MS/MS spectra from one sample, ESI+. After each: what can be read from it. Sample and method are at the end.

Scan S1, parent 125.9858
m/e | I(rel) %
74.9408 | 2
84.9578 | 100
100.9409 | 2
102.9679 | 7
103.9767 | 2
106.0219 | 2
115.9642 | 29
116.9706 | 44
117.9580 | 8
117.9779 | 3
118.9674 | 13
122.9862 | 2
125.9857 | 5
Likely inorganic or metal-containing ion. Retention time: 883 s.

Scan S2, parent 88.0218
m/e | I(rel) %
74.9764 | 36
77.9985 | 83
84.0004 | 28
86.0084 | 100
Ion formula probably C3H6NS+. This scan alone may not settle the call. Retention time: 883 s.

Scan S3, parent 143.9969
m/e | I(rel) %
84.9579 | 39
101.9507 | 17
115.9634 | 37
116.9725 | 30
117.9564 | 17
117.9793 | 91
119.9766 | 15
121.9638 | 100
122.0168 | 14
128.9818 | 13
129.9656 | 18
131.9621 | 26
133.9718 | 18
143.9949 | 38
Likely inorganic or metal-containing ion. Retention time: 883 s.

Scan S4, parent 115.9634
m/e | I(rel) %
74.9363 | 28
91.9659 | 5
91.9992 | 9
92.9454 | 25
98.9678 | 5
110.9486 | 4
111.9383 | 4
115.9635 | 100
Likely inorganic or metal-containing ion. Retention time: 884 s.

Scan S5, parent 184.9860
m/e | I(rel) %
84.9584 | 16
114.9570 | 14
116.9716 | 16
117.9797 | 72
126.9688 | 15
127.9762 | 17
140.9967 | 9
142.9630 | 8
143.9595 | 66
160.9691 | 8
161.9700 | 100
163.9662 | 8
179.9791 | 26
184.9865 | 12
Likely inorganic or metal-containing ion. Retention time: 884 s.

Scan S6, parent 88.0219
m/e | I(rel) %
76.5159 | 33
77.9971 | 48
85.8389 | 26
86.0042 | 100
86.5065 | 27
Ion formula probably C3H6NS+. This scan alone may not settle the call. Retention time: 884 s.

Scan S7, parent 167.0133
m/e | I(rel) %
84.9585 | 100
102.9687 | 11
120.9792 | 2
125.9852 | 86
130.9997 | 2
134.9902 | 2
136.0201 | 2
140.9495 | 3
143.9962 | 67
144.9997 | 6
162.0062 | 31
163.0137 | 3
Likely inorganic or metal-containing ion. Retention time: 888 s.

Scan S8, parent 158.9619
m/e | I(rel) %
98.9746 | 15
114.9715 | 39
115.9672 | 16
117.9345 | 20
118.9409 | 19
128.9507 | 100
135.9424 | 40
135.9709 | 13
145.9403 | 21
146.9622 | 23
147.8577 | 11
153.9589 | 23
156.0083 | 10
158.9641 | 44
Ion formula probably CH5O5P2+. This scan alone may not settle the call. Some main peaks are unassigned, so the spectrum may be mixed. Retention time: 888 s.

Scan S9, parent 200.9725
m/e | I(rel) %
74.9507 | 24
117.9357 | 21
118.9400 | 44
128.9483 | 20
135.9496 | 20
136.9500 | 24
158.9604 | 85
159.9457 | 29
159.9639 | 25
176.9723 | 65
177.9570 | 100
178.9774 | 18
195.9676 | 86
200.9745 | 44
Likely inorganic or metal-containing ion. Retention time: 888 s.

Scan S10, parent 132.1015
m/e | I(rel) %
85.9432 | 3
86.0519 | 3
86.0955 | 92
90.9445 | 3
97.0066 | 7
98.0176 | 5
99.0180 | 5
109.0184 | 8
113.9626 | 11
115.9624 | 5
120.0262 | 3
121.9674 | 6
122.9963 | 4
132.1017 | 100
Tentatively Leucine, CC(C)CC(N)C(=O)O or a related isomer (C6H13NO2, [M+H]+). Retention time: 889 s.
Chance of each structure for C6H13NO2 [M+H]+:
  Leucine, CC(C)CC(N)C(=O)O, p=50%
  Isoleucine, CCC(C)C(N)C(=O)O, p=7%
  not listed, p=43%
Peak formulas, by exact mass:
  132.1017 C6H14NO2+ (precursor)
  86.0955 C5H12N+ loss of CH2O2

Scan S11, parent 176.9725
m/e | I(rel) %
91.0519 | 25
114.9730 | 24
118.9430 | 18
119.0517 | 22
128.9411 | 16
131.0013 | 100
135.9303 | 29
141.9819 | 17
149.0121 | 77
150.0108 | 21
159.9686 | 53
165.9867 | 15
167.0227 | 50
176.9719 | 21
Ion formula probably CH7O6P2+. This scan alone may not settle the call. Some main peaks are unassigned, so the spectrum may be mixed. Retention time: 889 s.

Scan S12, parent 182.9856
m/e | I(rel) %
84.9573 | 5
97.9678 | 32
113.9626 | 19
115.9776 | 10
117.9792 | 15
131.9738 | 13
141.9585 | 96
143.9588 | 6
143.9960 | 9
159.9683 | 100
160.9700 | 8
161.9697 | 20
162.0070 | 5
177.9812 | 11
Likely inorganic or metal-containing ion. Retention time: 890 s.

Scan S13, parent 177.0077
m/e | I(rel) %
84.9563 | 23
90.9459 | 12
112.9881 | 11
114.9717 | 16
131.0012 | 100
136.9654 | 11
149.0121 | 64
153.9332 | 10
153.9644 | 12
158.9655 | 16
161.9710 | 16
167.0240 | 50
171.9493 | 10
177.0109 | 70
Likely metal adduct ion. This scan alone may not settle the call. Retention time: 890 s.

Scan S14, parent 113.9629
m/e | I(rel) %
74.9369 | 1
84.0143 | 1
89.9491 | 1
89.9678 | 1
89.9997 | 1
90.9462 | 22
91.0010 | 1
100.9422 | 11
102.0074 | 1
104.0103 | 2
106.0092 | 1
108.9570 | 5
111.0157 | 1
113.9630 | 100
Likely inorganic or metal-containing ion. Retention time: 892 s.

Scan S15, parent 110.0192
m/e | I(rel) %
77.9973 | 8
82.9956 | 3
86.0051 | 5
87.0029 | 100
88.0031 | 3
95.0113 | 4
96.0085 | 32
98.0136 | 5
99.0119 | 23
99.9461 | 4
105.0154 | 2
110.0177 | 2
Likely magnesium adduct ion: MgC2H7O2Na+. Retention time: 892 s.

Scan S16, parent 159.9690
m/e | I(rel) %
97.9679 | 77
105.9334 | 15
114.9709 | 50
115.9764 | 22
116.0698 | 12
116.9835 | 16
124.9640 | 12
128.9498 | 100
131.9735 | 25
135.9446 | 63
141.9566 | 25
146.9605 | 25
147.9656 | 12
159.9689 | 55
Likely inorganic or metal-containing ion. Retention time: 893 s.

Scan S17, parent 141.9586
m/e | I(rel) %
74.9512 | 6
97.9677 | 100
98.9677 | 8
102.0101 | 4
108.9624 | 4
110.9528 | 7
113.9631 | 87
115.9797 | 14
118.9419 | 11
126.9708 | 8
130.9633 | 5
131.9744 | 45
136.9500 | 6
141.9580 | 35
Likely inorganic or metal-containing ion. Retention time: 895 s.

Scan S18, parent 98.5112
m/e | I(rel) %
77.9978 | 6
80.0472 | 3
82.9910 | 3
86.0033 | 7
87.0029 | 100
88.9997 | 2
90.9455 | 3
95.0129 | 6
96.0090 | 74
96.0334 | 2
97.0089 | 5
Unknown. Retention time: 896 s.

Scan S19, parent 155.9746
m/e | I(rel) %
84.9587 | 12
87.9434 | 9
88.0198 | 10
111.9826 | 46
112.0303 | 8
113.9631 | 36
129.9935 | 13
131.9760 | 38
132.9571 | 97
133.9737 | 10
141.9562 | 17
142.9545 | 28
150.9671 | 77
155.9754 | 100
Likely inorganic or metal-containing ion. Retention time: 896 s.

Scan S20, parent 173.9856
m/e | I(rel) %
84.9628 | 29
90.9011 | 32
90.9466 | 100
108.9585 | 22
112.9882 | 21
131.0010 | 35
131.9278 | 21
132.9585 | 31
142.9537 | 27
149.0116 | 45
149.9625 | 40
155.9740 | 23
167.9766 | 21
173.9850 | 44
Likely inorganic or metal-containing ion. This scan alone may not settle the call. Retention time: 897 s.

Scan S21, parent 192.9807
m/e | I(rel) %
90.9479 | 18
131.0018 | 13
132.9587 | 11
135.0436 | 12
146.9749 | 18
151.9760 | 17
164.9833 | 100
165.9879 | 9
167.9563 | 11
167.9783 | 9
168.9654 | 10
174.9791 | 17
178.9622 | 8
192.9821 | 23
Ion formula probably C5H5O6S+. This scan alone may not settle the call. Retention time: 897 s.

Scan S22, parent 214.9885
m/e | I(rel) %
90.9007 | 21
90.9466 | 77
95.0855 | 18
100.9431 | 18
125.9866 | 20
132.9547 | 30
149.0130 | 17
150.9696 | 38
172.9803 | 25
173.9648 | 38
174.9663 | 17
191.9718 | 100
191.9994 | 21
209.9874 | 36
Likely inorganic or metal-containing ion. This scan alone may not settle the call. Retention time: 898 s.

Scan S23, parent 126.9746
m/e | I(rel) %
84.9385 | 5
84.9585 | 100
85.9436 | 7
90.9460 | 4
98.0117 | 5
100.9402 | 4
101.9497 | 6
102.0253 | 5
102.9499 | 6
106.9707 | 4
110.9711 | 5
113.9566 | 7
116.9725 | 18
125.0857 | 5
Likely inorganic or metal-containing ion. This scan alone may not settle the call. Retention time: 898 s.

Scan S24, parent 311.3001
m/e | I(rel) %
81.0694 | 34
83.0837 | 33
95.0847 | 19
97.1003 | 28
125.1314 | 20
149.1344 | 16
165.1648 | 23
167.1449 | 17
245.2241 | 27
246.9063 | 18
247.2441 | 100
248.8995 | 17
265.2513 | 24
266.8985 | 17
Low-mass fragments fit 97.1003 C7H13+, 81.0694 C6H9+. Retention time: 899 s.

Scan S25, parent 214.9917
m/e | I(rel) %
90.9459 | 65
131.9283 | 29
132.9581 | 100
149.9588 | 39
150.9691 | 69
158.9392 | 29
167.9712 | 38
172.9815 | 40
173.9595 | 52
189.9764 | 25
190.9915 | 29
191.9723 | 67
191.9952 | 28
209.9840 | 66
Likely inorganic or metal-containing ion. Retention time: 900 s.

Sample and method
Source: Mus musculus
Instrument: maXis
Study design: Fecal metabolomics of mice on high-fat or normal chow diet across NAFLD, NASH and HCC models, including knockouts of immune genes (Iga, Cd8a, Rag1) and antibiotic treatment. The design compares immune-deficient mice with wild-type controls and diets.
Sample: strain: C57Bl/6; antibiotics: none; method: reverse phase C18, ESI positive, maXis Impact HD; time: 6 months; genotype: Iga knockout; health: obese no IgA; extract: ethanol-water (9:1); material: feces; treatment: high-fat diet
Dataset: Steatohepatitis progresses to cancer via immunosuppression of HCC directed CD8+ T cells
